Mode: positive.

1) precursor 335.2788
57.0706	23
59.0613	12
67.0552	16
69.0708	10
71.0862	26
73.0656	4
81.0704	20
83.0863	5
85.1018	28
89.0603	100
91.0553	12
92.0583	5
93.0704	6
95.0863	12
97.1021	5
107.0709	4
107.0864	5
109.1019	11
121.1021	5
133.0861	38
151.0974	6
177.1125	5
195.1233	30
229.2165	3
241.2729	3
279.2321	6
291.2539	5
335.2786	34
Tentatively 2-[2-[2-(2-decoxyethoxy)ethoxy]ethoxy]ethanol, CCCCCCCCCCOCCOCCOCCOCCO or a related isomer (C18H38O5, [M+H]+). Class: Organooxygen compounds. tR 1.3 min.
Peak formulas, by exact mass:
57.0706: C4H9+
67.0552: C5H7+
69.0708: C5H9+
71.0862: C5H11+
73.0656: C4H9O+
81.0704: C6H9+
83.0863: C6H11+
85.1018: C6H13+
91.0553: C7H7+
93.0704: C7H9+
95.0863: C7H11+
97.1021: C7H13+
107.0709: C4H11O3+
107.0864: C8H11+
109.1019: C8H13+
121.1021: C9H13+
151.0974: C6H15O4+
195.1233: C8H19O5+
291.2539: C16H35O4+
335.2786: precursor
Candidates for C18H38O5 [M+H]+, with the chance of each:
0.65 2-[2-[2-(2-decoxyethoxy)ethoxy]ethoxy]ethanol, CCCCCCCCCCOCCOCCOCCOCCO
0.35 not listed

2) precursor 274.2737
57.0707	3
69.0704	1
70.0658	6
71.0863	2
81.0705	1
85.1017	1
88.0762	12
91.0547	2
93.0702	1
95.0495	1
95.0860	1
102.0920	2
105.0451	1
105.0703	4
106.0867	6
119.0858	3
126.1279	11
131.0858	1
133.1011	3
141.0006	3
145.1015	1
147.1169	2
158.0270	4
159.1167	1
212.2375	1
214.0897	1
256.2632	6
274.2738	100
Tentatively Lauryldiethanolamine, CCCCCCCCCCCCN(CCO)CCO or a related isomer (C16H35NO2, [M+H]+). tR 1.2 min.
Peak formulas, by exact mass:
57.0707: C4H9+
69.0704: C5H9+
70.0658: C4H8N+
71.0863: C5H11+
81.0705: C6H9+
85.1017: C6H13+
88.0762: C4H10NO+
93.0702: C7H9+
95.0860: C7H11+
102.0920: C5H12NO+
106.0867: C4H12NO2+
126.1279: C8H16N+
212.2375: C14H30N+
256.2632: C16H34NO+
274.2738: precursor
Candidates, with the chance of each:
0.39 Lauryldiethanolamine, CCCCCCCCCCCCN(CCO)CCO as [M+H]+
0.03 Palmitic acid, CCCCCCCCCCCCCCCC(=O)O as [M+NH4]+
0.58 not listed

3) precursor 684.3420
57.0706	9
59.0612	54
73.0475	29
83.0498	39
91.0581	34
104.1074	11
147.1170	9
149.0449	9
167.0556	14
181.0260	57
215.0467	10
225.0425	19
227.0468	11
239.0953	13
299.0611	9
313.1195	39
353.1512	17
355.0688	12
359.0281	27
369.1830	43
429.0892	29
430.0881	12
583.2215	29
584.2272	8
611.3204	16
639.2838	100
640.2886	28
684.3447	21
Precursor loses C2H7N to 639.2838. Low-mass fragments fit 147.1170 C11H15+, 104.1074 C5H14NO+, 59.0612 C2H7N2+, 57.0706 C4H9+. tR 1.3 min.

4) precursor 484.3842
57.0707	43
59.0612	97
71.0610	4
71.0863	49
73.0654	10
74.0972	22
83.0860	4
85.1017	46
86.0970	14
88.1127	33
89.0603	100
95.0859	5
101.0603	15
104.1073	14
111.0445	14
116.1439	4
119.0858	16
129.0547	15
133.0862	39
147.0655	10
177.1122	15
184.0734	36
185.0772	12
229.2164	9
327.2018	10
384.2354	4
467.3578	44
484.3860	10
Formula candidates: C23H55N3O5P+, score 0.20. Precursor loses NH3 to 467.3578. Low-mass fragments fit 119.0858 C9H11+, 104.1073 C5H14NO+, 95.0859 C7H11+, 89.0603 C4H9O2+, 88.1127 C5H14N+, 86.0970 C5H12N+, 85.1017 C6H13+, 74.0972 C4H12N+, 71.0863 C5H11+, 59.0612 C2H7N2+, 57.0707 C4H9+. Often a marker: 89.0603 (polyethylene glycol unit); isomers are possible. tR 1.2 min.

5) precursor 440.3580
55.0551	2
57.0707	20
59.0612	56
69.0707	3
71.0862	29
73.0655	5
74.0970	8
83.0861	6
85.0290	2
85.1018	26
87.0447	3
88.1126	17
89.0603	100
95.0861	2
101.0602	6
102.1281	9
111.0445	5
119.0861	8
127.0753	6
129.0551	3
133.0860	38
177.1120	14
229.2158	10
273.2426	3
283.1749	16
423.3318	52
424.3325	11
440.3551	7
Tentatively CCCCCCCCCCOCCOCCOCCOCCOCCOCCO or a related isomer (C22H46O7, [M+NH4]+). Class: Organooxygen compounds. tR 1.2 min.
Peak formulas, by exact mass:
57.0707: C4H9+
71.0862: C5H11+
73.0655: C4H9O+
83.0861: C6H11+
85.1018: C6H13+
89.0603: C4H9O2+
101.0602: C5H9O2+
111.0445: C6H7O2+
119.0861: C9H11+
127.0753: C7H11O2+
133.0860: C6H13O3+
177.1120: C8H17O4+
229.2158: C14H29O2+
283.1749: C12H27O7+
423.3318: C22H47O7+
440.3551: precursor
Candidates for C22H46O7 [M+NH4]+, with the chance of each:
0.52 CCCCCCCCCCOCCOCCOCCOCCOCCOCCO
0.03 CCCCCCCC(C)COCCOCCOCCOCCOCCOCCO
0.45 not listed

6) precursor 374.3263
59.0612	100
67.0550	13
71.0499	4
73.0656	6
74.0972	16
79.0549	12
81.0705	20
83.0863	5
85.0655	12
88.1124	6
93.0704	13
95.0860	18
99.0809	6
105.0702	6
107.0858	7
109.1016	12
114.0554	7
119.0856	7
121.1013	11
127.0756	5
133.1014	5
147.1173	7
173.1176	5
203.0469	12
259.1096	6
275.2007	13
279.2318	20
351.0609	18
Tentative composition C21H44NO4+. tR 1.3 min.
Peak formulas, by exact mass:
67.0550: C5H7+
71.0499: C4H7O+
73.0656: C4H9O+
79.0549: C6H7+
81.0705: C6H9+
83.0863: C6H11+
85.0655: C5H9O+
93.0704: C7H9+
95.0860: C7H11+
99.0809: C6H11O+
105.0702: C8H9+
107.0858: C8H11+
109.1016: C8H13+
119.0856: C9H11+
121.1013: C9H13+
127.0756: C7H11O2+
133.1014: C10H13+
147.1173: C11H15+
173.1176: C9H17O3+
279.2318: C18H31O2+

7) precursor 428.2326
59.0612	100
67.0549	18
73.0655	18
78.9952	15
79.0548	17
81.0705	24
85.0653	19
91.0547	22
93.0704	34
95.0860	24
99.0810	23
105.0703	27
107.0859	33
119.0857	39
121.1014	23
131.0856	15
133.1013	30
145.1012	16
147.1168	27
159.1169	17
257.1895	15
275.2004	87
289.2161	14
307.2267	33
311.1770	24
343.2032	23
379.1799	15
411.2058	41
Formula candidates: C27H30N3O2+, score 0.80; C19H34N5O4S+, score 0.14. Assuming C27H30N3O2+: fragments: 411.2058 C27H27N2O2+, 379.1799 C26H23N2O+, 311.1770 C19H23N2O2+, 159.1169 C12H15+, 147.1168 C11H15+, 145.1012 C11H13+, 133.1013 C10H13+, 131.0856 C10H11+, 121.1014 C9H13+, 119.0857 C9H11+, 107.0859 C8H11+, 105.0703 C8H9+, 99.0810 C6H11O+, 95.0860 C7H11+, 93.0704 C7H9+, 91.0547 C7H7+, 85.0653 C5H9O+, 81.0705 C6H9+, 79.0548 C6H7+, 73.0655 C4H9O+, 67.0549 C5H7+, 59.0612 C2H7N2+. tR 1.2 min.

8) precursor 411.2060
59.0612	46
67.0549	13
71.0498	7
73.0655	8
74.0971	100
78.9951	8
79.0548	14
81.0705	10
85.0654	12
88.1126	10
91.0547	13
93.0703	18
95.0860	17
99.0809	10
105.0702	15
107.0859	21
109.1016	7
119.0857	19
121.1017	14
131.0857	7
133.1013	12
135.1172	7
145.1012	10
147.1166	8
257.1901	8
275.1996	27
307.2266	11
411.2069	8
Formula candidates: C27H27N2O2+, score 0.67; C19H31N4O4S+, score 0.30. Top candidate: [M+H]+ of C27H26N2O2. Assuming C27H27N2O2+: fragments: 147.1166 C11H15+, 145.1012 C11H13+, 135.1172 C10H15+, 133.1013 C10H13+, 131.0857 C10H11+, 121.1017 C9H13+, 119.0857 C9H11+, 109.1016 C8H13+, 107.0859 C8H11+, 105.0702 C8H9+, 99.0809 C6H11O+, 95.0860 C7H11+, 93.0703 C7H9+, 91.0547 C7H7+, 88.1126 C5H14N+, 85.0654 C5H9O+, 81.0705 C6H9+, 79.0548 C6H7+, 74.0971 C4H12N+, 73.0655 C4H9O+, 71.0498 C4H7O+, 67.0549 C5H7+, 59.0612 C2H7N2+. tR 1.2 min.

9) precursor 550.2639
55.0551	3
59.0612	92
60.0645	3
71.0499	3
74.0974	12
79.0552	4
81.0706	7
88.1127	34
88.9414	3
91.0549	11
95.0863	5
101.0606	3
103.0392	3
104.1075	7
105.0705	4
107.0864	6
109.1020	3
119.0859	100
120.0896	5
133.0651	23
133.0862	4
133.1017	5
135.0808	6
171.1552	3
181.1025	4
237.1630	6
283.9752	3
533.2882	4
Low-mass fragments fit 119.0859 C9H11+, 107.0864 C8H11+, 104.1075 C5H14NO+, 91.0549 C7H7+, 88.1127 C5H14N+, 81.0706 C6H9+, 74.0974 C4H12N+, 59.0612 C2H7N2+. tR 1.3 min.

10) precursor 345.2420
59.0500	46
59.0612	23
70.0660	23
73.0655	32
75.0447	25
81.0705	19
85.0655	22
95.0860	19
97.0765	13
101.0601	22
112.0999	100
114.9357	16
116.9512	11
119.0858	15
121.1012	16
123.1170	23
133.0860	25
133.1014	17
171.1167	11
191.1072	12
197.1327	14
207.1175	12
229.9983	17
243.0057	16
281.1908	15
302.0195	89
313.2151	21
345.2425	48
Low-mass fragments fit 133.1014 C10H13+, 123.1170 C9H15+, 121.1012 C9H13+, 119.0858 C9H11+, 97.0765 C5H9N2+, 95.0860 C7H11+, 81.0705 C6H9+, 75.0447 C3H7O2+, 73.0655 C4H9O+, 70.0660 C4H8N+, 59.0612 C2H7N2+, 59.0500 C3H7O+. Often a marker: 70.0660 (proline immonium); isomers are possible. tR 1.3 min.

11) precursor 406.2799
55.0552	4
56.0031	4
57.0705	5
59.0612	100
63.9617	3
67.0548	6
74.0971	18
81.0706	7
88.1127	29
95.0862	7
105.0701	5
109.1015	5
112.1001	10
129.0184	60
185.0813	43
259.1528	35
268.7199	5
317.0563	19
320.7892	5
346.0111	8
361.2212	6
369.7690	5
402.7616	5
The ion is C20H40NO7+. tR 1.3 min.

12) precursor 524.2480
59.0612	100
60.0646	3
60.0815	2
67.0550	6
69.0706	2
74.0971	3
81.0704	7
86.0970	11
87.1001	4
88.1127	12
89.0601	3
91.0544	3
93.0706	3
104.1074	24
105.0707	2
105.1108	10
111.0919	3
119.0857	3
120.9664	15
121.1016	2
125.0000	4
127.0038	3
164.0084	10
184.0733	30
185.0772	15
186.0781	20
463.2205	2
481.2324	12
Tentative composition C26H38NO10+. This spectrum alone may not be enough to confirm it. Some main peaks are unassigned, so the spectrum may be mixed. tR 1.3 min.

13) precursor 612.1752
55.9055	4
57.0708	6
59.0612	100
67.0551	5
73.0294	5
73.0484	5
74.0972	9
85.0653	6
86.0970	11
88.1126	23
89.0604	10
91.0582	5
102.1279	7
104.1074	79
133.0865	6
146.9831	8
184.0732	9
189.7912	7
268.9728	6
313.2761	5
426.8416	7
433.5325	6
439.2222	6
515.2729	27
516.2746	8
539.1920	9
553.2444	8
Low-mass fragments fit 104.1074 C5H14NO+, 102.1279 C6H16N+, 89.0604 C4H9O2+, 88.1126 C5H14N+, 86.0970 C5H12N+, 74.0972 C4H12N+, 59.0612 C2H7N2+, 57.0708 C4H9+. Often a marker: 104.1074 (choline); isomers are possible. tR 1.3 min.

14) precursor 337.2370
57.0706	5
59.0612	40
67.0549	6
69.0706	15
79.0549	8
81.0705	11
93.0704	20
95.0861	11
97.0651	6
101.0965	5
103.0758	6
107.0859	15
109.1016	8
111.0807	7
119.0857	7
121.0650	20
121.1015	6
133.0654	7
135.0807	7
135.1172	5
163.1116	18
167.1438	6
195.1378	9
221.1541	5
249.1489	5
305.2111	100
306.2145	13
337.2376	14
C20H33O4+; most likely C20H32O4 as [M+H]+. No structure assigned. tR 1.2 min.
Peak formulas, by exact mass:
57.0706: C4H9+
67.0549: C5H7+
69.0706: C5H9+
79.0549: C6H7+
81.0705: C6H9+
93.0704: C7H9+
95.0861: C7H11+
97.0651: C6H9O+
101.0965: C6H13O+
103.0758: C5H11O2+
107.0859: C8H11+
109.1016: C8H13+
111.0807: C7H11O+
119.0857: C9H11+
121.0650: C8H9O+
121.1015: C9H13+
133.0654: C9H9O+
135.0807: C9H11O+
135.1172: C10H15+
163.1116: C11H15O+
167.1438: C11H19O+
195.1378: C12H19O2+
221.1541: C14H21O2+
249.1489: C15H21O3+
305.2111: C19H29O3+
337.2376: precursor

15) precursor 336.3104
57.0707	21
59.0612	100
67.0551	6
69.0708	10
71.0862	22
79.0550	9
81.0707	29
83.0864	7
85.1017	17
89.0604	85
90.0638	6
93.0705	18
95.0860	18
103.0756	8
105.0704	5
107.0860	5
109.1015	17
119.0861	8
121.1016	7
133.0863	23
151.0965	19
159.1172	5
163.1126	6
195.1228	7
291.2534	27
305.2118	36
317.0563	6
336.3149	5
The ion is C18H42NO4+. tR 1.3 min.
Peak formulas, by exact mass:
57.0707: C4H9+
67.0551: C5H7+
69.0708: C5H9+
71.0862: C5H11+
79.0550: C6H7+
81.0707: C6H9+
83.0864: C6H11+
85.1017: C6H13+
93.0705: C7H9+
95.0860: C7H11+
103.0756: C5H11O2+
105.0704: C8H9+
107.0860: C8H11+
109.1015: C8H13+
119.0861: C9H11+
121.1016: C9H13+
151.0965: C6H15O4+
291.2534: C16H35O4+
336.3149: precursor

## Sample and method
Organism: Homo sapiens
Run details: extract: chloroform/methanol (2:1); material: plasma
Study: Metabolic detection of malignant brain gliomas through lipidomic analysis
